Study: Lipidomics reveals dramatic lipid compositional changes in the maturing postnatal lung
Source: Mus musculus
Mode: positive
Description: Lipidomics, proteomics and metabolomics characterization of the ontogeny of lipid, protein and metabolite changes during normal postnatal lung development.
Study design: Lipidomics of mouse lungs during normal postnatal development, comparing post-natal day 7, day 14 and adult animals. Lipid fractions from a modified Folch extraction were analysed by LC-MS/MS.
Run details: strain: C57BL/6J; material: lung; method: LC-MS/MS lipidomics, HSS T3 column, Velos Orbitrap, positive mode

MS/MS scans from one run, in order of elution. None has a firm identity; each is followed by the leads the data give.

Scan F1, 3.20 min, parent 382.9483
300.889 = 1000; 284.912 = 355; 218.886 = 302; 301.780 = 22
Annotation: Likely inorganic or metal-containing ion. Confidence 0.65.

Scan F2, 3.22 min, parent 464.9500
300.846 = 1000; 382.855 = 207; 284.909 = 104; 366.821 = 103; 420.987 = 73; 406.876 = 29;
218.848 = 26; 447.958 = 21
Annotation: Likely inorganic or metal-containing ion. Confidence 0.65.

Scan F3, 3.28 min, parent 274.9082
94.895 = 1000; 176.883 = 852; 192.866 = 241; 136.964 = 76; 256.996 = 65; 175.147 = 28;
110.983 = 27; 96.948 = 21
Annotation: Likely inorganic or metal-containing ion. Confidence 0.65.

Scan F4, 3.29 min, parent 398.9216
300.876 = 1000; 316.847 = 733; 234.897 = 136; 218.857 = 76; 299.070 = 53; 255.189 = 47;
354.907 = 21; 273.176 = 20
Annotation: Likely inorganic or metal-containing ion. Confidence 0.65.

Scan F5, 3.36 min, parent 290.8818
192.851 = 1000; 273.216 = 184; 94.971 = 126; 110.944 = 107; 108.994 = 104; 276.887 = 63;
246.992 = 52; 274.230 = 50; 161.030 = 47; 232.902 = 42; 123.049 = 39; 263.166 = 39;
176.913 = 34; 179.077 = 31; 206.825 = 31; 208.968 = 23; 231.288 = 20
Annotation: Likely inorganic or metal-containing ion. A better scan would help confirm this. Confidence 0.78.

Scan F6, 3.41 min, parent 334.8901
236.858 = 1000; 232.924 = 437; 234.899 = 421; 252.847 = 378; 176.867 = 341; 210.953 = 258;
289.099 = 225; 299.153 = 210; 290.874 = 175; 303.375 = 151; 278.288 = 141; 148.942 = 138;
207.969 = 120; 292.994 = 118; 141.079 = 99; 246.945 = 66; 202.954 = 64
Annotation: Likely inorganic or metal-containing ion. Confidence 0.65.

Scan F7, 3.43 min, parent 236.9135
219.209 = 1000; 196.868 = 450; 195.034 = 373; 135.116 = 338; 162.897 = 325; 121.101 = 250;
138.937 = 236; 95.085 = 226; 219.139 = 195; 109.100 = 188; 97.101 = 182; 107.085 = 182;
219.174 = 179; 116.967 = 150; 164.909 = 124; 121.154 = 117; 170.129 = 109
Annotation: Precursor loses H3PO4 to 138.937.

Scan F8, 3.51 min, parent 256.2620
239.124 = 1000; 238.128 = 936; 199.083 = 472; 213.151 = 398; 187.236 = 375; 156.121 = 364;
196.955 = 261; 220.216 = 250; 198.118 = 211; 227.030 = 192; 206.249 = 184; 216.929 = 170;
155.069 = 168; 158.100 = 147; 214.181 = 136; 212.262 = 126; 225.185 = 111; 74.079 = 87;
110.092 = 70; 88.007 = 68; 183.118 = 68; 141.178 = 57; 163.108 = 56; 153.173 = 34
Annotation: Best ion formula, uncertain: C16H34NO+. A better scan would help confirm this. Much of the strong signal is not assigned to this ion.

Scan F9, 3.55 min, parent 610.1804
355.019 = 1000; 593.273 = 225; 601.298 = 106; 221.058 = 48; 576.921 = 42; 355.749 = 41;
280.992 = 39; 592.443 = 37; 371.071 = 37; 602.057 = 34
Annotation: Likely siloxane background ion. A better scan would help confirm this. Confidence 0.93.

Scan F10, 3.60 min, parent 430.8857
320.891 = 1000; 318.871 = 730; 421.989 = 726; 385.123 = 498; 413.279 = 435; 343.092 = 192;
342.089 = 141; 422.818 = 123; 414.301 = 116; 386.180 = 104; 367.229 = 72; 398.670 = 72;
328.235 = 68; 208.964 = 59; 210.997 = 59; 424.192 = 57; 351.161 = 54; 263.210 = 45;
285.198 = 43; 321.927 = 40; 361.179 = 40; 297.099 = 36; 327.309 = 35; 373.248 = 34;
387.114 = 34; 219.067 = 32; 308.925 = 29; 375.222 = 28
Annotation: Likely inorganic or metal-containing ion. A better scan would help confirm this. Confidence 0.78.

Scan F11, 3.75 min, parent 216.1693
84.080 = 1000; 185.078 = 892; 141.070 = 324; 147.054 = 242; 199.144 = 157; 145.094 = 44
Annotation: Best ion formula, uncertain: C10H22N3O2+. Much of the strong signal is not assigned to this ion.

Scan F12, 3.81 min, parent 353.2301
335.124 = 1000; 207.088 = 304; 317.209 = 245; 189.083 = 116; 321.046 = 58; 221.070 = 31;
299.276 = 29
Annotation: Best ion formula, uncertain: C20H33O5+. A better scan would help confirm this. Much of the strong signal is not assigned to this ion.

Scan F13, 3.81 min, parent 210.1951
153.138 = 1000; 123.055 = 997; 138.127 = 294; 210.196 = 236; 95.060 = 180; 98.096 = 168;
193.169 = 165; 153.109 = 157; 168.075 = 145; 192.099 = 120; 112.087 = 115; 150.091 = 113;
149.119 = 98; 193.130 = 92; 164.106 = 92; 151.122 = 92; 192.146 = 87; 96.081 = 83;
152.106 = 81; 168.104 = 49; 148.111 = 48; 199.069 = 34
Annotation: Best ion formula, uncertain: C12H24N3+. Confidence 0.56.
Peaks: 95.060 C5H7N2+ (C7H17N lost); 96.081 C6H10N+ (C6H14N2 lost); 98.096 C6H12N+ (C6H12N2 lost); 112.087 C5H10N3+ (C7H14 lost); 138.127 C9H16N+ (C3H8N2 lost); 151.122 C9H15N2+ (C3H9N lost); 153.138 C9H17N2+ (C3H7N lost); 193.169 C12H21N2+ (NH3 lost); 210.196 precursor

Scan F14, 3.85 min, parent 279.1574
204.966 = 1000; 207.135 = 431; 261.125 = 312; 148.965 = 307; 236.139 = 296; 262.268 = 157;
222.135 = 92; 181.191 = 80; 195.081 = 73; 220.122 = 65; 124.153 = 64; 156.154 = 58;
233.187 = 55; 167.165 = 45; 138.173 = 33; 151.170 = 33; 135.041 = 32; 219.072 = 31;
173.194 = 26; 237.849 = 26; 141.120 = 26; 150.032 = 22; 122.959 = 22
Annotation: Best ion formula, uncertain: C16H23O4+. A better scan would help confirm this. Much of the strong signal is not assigned to this ion.

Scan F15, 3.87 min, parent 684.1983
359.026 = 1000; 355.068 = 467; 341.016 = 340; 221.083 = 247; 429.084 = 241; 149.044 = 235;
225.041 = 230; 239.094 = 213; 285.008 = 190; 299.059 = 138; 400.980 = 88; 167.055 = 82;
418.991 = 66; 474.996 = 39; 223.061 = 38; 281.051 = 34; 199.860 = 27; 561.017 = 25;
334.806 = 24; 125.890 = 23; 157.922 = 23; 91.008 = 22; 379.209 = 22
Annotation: Likely siloxane background ion. Confidence 0.95.
